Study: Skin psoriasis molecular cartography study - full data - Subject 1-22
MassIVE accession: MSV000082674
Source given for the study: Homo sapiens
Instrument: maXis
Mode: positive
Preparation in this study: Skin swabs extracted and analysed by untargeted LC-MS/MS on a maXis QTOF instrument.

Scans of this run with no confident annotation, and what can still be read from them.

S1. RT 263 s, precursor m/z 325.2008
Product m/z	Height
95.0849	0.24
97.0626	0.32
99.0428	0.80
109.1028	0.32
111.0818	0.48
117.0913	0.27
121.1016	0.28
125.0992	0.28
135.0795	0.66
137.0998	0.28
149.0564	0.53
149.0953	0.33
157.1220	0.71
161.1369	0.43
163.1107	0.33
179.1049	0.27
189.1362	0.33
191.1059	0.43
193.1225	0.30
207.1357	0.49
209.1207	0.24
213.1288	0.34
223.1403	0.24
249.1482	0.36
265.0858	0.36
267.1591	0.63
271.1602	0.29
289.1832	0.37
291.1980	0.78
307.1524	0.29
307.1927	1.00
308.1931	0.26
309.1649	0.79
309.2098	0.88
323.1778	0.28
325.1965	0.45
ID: Ion C18H29O5+, likely [M+H]+ of C18H28O5; structure open.

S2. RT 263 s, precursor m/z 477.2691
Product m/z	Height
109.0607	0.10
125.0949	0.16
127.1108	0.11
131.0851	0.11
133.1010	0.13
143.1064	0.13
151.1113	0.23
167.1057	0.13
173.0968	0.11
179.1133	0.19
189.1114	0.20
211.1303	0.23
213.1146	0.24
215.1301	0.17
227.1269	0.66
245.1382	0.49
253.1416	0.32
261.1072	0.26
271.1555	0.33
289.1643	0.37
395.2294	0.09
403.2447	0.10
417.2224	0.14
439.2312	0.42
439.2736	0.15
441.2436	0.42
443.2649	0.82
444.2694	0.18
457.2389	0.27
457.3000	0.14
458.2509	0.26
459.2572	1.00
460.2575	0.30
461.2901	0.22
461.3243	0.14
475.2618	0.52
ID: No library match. Formula candidates: C24H37N4O6+ 0.13. Neutral losses: H2O to 459.2572. By mass alone: 133.1010 C10H13+, 131.0851 C10H11+.

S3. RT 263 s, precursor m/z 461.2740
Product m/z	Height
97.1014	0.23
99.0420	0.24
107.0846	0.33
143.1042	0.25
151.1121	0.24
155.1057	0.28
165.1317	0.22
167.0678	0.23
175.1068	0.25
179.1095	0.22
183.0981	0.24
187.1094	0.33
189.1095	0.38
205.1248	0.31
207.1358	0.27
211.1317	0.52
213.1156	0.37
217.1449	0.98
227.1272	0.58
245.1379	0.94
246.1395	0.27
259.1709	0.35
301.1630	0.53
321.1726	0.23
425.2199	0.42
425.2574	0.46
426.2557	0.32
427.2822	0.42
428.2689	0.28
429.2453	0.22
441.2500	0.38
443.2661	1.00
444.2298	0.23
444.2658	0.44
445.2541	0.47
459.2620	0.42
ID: Ion formula probably C23H41O9+. This ion alone may not settle the call.

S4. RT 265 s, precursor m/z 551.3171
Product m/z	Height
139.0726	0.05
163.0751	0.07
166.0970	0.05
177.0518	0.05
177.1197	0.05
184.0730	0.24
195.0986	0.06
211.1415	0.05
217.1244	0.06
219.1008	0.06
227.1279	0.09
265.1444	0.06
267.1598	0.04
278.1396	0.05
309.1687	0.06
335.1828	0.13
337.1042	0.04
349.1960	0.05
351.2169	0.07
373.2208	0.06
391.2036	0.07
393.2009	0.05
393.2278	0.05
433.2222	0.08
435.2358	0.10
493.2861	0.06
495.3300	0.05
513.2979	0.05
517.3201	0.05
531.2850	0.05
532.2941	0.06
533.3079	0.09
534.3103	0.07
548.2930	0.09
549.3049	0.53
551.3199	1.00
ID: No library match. Formula: undetermined. Neutral losses: H2O to 533.3079.

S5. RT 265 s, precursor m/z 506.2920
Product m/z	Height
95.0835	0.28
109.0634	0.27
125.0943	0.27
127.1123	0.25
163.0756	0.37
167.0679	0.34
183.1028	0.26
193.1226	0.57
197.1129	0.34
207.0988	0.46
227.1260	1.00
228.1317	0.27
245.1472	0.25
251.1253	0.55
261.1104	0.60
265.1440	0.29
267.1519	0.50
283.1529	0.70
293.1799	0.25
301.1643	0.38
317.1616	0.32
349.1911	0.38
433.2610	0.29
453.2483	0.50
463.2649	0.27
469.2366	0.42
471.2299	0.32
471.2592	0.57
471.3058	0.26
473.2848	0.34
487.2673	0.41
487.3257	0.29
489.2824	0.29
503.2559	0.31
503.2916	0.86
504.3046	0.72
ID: Ion formula probably C24H44NO10+. This scan alone may not settle the call.

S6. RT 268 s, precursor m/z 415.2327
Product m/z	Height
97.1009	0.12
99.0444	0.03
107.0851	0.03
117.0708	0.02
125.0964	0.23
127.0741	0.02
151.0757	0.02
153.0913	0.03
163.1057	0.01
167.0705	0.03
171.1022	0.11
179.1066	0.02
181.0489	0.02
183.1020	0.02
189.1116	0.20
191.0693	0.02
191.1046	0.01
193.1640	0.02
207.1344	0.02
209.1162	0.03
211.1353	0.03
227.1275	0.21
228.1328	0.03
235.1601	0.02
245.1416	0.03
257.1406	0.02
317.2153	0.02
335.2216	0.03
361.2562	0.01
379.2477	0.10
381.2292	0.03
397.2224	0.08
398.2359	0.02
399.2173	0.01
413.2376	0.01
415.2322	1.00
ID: Ion formula probably C21H35O8+. May be an in-source fragment.

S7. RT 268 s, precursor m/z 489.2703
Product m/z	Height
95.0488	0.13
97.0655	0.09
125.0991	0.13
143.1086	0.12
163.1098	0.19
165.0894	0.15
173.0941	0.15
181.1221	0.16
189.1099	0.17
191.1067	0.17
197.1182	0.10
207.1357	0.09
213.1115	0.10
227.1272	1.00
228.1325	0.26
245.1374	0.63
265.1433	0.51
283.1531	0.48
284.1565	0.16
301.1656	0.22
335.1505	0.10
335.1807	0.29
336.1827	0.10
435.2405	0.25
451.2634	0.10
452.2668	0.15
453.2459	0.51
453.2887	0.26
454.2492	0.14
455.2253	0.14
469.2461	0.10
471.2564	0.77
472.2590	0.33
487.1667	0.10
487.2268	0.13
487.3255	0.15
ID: Ion formula probably C24H41O10+.

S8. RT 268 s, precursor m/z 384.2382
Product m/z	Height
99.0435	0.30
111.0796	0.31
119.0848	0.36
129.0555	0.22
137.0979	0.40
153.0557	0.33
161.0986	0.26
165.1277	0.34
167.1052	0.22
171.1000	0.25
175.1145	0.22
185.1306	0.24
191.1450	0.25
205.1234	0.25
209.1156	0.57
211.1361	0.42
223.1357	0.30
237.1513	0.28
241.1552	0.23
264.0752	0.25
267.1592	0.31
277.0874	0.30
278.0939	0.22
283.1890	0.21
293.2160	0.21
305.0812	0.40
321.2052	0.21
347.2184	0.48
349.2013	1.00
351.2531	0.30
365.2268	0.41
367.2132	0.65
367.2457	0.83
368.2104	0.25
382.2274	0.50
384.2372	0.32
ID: Ion formula probably C20H34NO6+.
